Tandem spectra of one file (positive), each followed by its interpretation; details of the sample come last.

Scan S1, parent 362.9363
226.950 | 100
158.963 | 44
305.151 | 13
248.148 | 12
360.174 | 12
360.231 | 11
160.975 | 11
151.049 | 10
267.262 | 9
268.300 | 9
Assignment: Likely inorganic or metal-containing ion. A better scan would help confirm this. Confidence 0.71. Observed at 627 s.

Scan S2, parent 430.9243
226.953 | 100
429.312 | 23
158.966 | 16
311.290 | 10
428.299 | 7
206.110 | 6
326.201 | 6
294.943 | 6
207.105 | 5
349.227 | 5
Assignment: Likely inorganic or metal-containing ion. A better scan would help confirm this. Confidence 0.50. Observed at 638 s.

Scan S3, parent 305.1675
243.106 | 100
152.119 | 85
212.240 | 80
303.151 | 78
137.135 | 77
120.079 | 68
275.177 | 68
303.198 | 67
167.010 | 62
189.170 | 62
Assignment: Ion formula probably C20H21N2O+. A better scan would help confirm this. Observed at 617 s.

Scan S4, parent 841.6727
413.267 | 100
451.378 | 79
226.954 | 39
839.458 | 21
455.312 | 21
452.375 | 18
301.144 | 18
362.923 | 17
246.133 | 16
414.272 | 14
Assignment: Ion formula probably C56H89O5+. Observed at 608 s.
Annotated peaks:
- 301.144 = C18H21O4+
- 413.267 = C26H37O4+
- 451.378 = C28H51O4+
- 455.312 = C29H43O4+

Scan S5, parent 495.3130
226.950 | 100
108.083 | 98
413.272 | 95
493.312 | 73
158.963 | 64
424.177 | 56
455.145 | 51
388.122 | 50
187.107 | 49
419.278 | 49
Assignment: Ion formula probably C29H44NaO5+. Another ion of the same compound would help confirm this. Observed at 606 s.

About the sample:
Sample origin: Cyanobacteria
Mass spectrometer: maXis
Preparation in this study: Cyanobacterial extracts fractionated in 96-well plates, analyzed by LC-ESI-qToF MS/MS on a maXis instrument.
Method: LC-ESI-qToF MS/MS, maXis
Data set: Cyanobacteria
